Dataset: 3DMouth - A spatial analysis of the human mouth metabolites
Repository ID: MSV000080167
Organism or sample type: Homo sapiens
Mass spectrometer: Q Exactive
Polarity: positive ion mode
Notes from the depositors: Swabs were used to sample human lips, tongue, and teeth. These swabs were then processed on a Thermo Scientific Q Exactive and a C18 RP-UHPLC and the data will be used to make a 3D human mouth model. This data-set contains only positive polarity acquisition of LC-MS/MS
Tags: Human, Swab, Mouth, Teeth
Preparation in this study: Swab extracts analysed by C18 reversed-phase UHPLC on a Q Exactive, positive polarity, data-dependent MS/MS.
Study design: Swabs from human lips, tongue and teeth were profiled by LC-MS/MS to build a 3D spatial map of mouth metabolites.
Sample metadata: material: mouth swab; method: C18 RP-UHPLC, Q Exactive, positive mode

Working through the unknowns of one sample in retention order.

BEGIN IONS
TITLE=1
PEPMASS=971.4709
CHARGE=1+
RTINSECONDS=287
83.0497 6 C5H7O+
89.0603 4
111.0456 14 C6H7O2+
127.0757 4
129.0547 5 C6H9O3+
155.0702 100
156.0758 8
173.0807 34 C8H13O4+
174.0848 4
193.0975 3
199.0967 3
217.1069 39 C10H17O5+
218.1136 4
219.0767 5
261.1328 15 C12H21O6+
389.1804 8
433.2065 24
434.2096 6
477.2348 4 C22H37O11+
649.3058 13 C30H49O15+
650.3085 5
865.4044 5 C40H65O20+
END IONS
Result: Best ion formula, uncertain: C44H75O23+. This ion alone may not settle the call. (p = 0.83)

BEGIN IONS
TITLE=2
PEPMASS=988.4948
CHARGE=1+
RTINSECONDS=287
83.0497 6 C5H7O+
89.0609 2
111.0456 14 C6H7O2+
127.0771 4 C7H11O2+
129.0564 5 C6H9O3+
155.0701 100
156.0736 9
173.0807 29 C8H13O4+
174.0870 2
199.0994 4
217.1069 39 C10H17O5+
218.1102 4
261.1330 13 C12H21O6+
389.1794 8
433.2065 28
434.2091 6
477.2333 6
605.2811 3
649.3068 14 C30H49O15+
650.3109 6
865.4050 6
866.4020 3
END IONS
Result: Likely formula C44H74O23 ([M+NH4]+, ion C44H78NO23+). (p = 0.78)

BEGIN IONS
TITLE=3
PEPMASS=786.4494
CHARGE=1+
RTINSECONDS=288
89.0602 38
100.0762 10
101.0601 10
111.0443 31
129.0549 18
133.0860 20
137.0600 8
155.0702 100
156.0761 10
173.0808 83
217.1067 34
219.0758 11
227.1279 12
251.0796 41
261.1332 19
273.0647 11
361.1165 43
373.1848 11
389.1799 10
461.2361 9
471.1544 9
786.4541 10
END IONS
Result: By mass alone: 89.0602 C4H9O2+.

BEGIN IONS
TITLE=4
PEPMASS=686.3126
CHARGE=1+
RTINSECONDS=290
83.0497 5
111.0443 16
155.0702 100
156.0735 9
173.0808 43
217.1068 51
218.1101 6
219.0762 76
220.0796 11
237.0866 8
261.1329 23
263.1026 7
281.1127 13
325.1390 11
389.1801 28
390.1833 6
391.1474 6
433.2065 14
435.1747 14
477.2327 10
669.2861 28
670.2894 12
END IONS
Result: Ranked ion formulas (unconfirmed): C36H48NO12+, score 0.11. Precursor loses NH3 to 669.2861.

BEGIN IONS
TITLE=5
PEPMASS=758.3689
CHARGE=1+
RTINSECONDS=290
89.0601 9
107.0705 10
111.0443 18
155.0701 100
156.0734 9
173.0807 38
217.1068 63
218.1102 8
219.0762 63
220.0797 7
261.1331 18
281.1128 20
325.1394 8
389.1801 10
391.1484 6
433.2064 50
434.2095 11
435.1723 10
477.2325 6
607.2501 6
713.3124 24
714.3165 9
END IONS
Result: Precursor loses C2H7N to 713.3124. By mass alone: 89.0601 C4H9O2+.

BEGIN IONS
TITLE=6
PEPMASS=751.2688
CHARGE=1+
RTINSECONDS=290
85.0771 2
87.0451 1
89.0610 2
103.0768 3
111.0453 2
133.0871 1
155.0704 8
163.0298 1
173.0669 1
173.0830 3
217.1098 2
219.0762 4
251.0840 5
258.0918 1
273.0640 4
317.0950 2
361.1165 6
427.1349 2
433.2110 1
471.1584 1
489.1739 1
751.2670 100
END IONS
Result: By mass alone: 89.0610 C4H9O2+, 87.0451 C4H7O2+, 85.0771 C4H9N2+.

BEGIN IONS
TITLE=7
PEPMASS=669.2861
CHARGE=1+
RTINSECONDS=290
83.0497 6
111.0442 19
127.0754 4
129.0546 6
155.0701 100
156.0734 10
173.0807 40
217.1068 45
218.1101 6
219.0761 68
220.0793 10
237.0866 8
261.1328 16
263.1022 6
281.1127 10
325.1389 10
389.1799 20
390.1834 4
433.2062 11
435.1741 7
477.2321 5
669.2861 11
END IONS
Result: No confident match or formula.

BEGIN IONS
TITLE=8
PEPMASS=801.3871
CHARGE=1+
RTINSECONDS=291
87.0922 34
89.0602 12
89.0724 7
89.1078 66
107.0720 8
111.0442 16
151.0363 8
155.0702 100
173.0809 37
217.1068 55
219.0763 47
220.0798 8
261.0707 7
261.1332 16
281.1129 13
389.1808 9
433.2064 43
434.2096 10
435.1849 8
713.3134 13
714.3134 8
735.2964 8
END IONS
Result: By mass alone: 89.1078 C4H13N2+, 89.0724 C3H9N2O+, 89.0602 C4H9O2+, 87.0922 C4H11N2+.

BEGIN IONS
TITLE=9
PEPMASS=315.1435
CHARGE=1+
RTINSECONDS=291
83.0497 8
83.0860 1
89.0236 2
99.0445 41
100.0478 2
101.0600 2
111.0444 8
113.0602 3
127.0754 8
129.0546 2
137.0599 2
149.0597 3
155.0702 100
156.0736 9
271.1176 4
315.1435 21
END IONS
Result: Ranked ion formulas (unconfirmed): C15H23O7+, score 0.53. If right, neutral C15H22O7, [M+H]+. Assuming C15H23O7+: peaks explained: 271.1176 C13H19O6+, 127.0754 C7H11O2+, 111.0444 C6H7O2+, 99.0445 C5H7O2+, 83.0497 C5H7O+.

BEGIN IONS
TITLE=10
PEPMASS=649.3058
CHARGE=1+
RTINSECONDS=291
83.0496 7 C5H7O+
83.0860 2
89.0237 1
101.0600 2
111.0442 15 C6H7O2+
113.0599 2
127.0754 4 C7H11O2+
129.0546 5 C6H9O3+
137.0596 1
155.0700 100
156.0733 10
173.0807 24 C8H13O4+
174.0839 3
199.0962 3
217.1067 29 C10H17O5+
218.1102 3
261.1327 2
389.1799 4
433.2065 3
605.2798 4
606.2838 1
649.3055 14 C30H49O15+ (precursor)
END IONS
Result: Best ion formula, uncertain: C30H49O15+. (p = 0.66).
Ranked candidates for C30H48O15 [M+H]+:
- O=C1CCCCC(=O)OCCOCCOC(=O)CCCCC(=O)OCCOCCOC(=O)CCCCC(=O)OCCOCCO1 (in silico), p=22%
- not listed, p=78%

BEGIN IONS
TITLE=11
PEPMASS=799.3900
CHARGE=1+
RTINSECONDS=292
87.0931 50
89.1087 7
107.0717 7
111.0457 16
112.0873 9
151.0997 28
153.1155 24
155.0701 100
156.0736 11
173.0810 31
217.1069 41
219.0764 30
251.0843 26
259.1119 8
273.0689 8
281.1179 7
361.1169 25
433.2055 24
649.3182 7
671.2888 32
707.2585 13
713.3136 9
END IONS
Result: By mass alone: 89.1087 C4H13N2+, 87.0931 C4H11N2+.

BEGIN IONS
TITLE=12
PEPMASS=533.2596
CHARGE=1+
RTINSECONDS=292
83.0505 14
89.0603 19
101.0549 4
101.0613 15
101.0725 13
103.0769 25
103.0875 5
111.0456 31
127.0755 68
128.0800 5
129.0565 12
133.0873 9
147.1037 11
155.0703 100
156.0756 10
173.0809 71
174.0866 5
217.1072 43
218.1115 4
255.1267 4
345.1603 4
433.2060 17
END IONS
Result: By mass alone: 101.0725 C4H9N2O+, 89.0603 C4H9O2+.

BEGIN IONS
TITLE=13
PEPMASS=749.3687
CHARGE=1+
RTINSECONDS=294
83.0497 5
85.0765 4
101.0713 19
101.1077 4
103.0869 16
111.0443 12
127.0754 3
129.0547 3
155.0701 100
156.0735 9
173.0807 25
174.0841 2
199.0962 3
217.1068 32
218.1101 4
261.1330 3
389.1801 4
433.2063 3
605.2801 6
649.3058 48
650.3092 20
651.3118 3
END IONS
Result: By mass alone: 103.0869 C4H11N2O+, 101.0713 C4H9N2O+.

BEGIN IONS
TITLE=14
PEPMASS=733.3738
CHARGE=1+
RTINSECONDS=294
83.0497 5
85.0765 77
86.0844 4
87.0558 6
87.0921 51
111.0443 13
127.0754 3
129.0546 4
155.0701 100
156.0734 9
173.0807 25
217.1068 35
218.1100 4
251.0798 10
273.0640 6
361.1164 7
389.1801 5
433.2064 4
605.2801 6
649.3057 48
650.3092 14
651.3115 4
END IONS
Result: Ranked ion formulas (unconfirmed): C39H53N6O6S+, score 0.49; C42H49N6O6+, score 0.44. By mass alone: 87.0921 C4H11N2+, 87.0558 C3H7N2O+, 85.0765 C4H9N2+.

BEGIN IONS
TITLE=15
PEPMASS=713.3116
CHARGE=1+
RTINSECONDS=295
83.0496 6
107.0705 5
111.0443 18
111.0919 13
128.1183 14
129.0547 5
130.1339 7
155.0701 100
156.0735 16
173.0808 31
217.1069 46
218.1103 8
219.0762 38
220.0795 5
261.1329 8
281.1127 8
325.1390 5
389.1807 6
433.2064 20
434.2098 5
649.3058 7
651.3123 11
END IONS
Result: Ranked ion formulas (unconfirmed): C38H45N6O6S+, score 0.20. By mass alone: 130.1339 C6H16N3+.

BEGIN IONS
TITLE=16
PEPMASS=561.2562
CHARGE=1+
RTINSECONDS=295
83.0497 9 C5H7O+
83.0860 2
89.0238 2
101.0601 5 C5H9O2+
111.0443 20 C6H7O2+
112.0477 2
113.0599 2
127.0754 5 C7H11O2+
129.0547 9 C6H9O3+
137.0595 1
155.0701 95
156.0734 9
173.0807 100 C8H13O4+
174.0841 11
199.0962 3
217.1068 33 C10H17O5+
218.1101 4
261.1324 1
345.1540 5 C16H25O8+
389.1801 4 C18H29O9+
433.2069 1
561.2535 15 C26H41O13+ (precursor)
END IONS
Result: Best ion formula, uncertain: C26H41O13+. This ion alone may not settle the call. (p = 0.62)

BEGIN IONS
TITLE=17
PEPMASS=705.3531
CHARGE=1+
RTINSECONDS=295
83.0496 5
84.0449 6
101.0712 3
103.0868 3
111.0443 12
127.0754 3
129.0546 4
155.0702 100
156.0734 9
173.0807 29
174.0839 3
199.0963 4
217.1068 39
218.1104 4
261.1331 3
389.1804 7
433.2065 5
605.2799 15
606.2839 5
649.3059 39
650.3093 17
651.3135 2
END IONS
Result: Unassigned.

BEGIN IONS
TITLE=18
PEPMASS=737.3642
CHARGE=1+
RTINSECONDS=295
83.0497 5 C5H7O+
87.0922 25
88.0762 12
88.0954 4
89.0714 49
89.1078 16
90.0554 20
111.0443 12 C6H7O2+
129.0546 4 C6H9O3+
155.0701 100
156.0735 11
173.0807 26 C8H13O4+
217.1069 34 C10H17O5+
218.1102 6
261.1329 4
389.1804 5
433.2061 4 C20H33O10+
605.2795 5 C28H45O14+
649.3057 36 C30H49O15+
650.3096 18
651.3115 5
671.2876 7 C32H47O15+
END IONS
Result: Best ion formula, uncertain: C34H57O17+. This ion alone may not settle the call. (p = 0.57)

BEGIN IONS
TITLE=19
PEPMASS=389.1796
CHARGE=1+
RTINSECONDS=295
83.0497 8 C5H7O+
83.0860 2
89.0238 1
101.0601 3
111.0443 16 C6H7O2+
111.0919 2
113.0599 2
127.0754 5 C7H11O2+
129.0547 6 C6H9O3+
130.1338 3
137.0595 1
149.0232 10 C8H5O3+
155.0701 100
156.0734 10
173.0807 30 C8H13O4+
174.0840 3
199.0964 2
217.1068 18 C10H17O5+
218.1100 2
261.1330 4
345.1539 5 C16H25O8+
389.1801 36 C18H29O9+ (precursor)
END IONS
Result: Tentatively 1,4,7,14,17-pentaoxacyclotricosane-8,13,18,23-tetrone, O=C1CCCCC(=O)OCCOC(=O)CCCCC(=O)OCCOCCO1 (C18H28O9, [M+H]+). (p = 0.65).
Ranked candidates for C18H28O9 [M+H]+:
- 1,4,7,14,17-pentaoxacyclotricosane-8,13,18,23-tetrone, O=C1CCCCC(=O)OCCOC(=O)CCCCC(=O)OCCOCCO1, p=65%
- not listed, p=35%

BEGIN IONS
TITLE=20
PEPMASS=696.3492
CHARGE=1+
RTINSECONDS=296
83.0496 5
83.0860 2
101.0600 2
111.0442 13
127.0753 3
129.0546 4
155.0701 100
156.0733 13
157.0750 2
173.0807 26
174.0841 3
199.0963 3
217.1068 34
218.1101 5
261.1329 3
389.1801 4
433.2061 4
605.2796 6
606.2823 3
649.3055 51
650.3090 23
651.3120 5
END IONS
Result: Best ion formula, uncertain: C32H55O16+. The selected precursor is its M+1 isotope peak. (p = 0.71)

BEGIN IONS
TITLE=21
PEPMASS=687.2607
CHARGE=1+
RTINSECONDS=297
83.0497 4 C5H7O+
83.0609 3
85.0765 13
101.0600 2
110.0605 2
111.0443 11 C6H7O2+
127.0752 2
129.0545 4 C6H9O3+
155.0701 61
156.0737 3
171.0647 2
173.0807 21 C8H13O4+
194.0809 4
217.1069 23 C10H17O5+
256.1182 2
300.1437 3
344.1304 3
389.1798 3 C18H29O9+
605.2800 15
606.2841 3
644.2908 2
687.2615 100 C30H48KO15+ (precursor)
END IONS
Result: Likely formula C30H48O15 ([M+K]+, ion C30H48KO15+). Class: Carboxylic acids and derivatives. This ion alone may not settle the call. (p = 0.81)

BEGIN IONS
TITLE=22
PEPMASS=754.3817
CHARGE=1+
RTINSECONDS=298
83.0497 5 C5H7O+
89.0602 4 C4H9O2+
111.0443 15 C6H7O2+
127.0754 4
129.0547 4 C6H9O3+
155.0702 100
156.0735 10
173.0807 32 C8H13O4+
199.0964 3
217.1069 30 C10H17O5+
218.1103 4
261.1333 7 C12H21O6+
389.1806 6 C18H29O9+
432.1823 14
433.2064 6 C20H33O10+
605.2795 4 C28H45O14+
649.3054 12 C30H49O15+
650.3091 5
693.3318 9 C32H53O16+
694.3355 4
737.3579 15 C34H57O17+
738.3620 8 C33H56NO17+
END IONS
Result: Likely formula C34H56O17 ([M+NH4]+, ion C34H60NO17+). (p = 0.85)
